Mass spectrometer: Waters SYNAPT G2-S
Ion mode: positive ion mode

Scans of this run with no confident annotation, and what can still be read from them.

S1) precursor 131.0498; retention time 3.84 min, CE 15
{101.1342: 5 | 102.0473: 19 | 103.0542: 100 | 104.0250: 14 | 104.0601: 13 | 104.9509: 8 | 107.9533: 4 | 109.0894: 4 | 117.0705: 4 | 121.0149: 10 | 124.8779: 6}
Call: Ion formula C9H7O+; adduct and structure open. A better scan would help confirm this. (p = 0.98).
Candidates for C9H8O2 [M+H-H2O]+, with the chance of each: Cinnamic acid, O=C(O)C=Cc1ccccc1: 30%; something else: 70%

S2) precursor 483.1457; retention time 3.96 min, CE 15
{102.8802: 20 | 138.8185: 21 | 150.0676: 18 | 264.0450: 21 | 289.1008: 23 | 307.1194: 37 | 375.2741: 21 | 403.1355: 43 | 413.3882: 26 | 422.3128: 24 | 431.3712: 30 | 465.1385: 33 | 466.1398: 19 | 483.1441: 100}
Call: Tentative composition C20H28NaO12+. A better scan would help confirm this. Much of the strong signal is not assigned to this ion.

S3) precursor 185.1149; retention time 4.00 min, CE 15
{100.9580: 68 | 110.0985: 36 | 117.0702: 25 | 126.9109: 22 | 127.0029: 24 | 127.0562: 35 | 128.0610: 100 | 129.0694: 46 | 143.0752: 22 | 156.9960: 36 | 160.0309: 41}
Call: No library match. No confident formula.

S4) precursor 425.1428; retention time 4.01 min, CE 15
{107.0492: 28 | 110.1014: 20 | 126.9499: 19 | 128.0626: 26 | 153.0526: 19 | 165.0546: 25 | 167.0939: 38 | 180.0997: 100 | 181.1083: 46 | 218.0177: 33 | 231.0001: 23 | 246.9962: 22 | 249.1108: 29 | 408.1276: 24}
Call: Tentative composition C20H25O10+. A better scan would help confirm this. Much of the strong signal is not assigned to this ion.

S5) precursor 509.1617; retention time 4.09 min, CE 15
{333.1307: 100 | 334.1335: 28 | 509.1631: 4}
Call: Tentative composition C22H30NaO12+. (p = 0.85)

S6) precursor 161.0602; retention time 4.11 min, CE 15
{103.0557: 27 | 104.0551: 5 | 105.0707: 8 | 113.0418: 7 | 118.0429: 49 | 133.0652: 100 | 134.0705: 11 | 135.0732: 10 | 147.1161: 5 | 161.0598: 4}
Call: Ion C10H9O2+, likely [M+H]+ of C10H8O2; structure open. A better scan would help confirm this. (p = 0.77).
Candidates for C10H8O2 [M+H]+, with the chance of each: 3H-isochromene-6-carbaldehyde, O=Cc1ccc2c(c1)=CCOC=2: 5%; 4-Methylcoumarin, Cc1cc(=O)oc2ccccc12: 3%; 6-methylcyclopenta[c]pyran-7-carbaldehyde, Cc1cc2ccocc-2c1C=O: 3%; something else: 89%

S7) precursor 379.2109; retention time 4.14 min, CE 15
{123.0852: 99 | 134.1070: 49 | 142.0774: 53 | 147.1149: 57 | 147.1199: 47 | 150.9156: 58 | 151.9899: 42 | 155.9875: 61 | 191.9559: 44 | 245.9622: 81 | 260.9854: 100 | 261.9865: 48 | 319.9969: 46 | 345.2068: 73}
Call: Tentative composition C21H31O6+. A better scan would help confirm this. Much of the strong signal is not assigned to this ion.

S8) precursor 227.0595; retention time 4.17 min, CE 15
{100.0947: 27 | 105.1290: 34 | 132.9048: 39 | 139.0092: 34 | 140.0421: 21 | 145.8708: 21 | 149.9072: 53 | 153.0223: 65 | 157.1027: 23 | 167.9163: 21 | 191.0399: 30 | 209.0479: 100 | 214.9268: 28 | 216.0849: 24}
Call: Tentatively OCC(O)CSc1ncnc2[nH]cnc12 (C8H10N4O2S, [M+H]+). Much of the strong signal is not assigned to this ion.
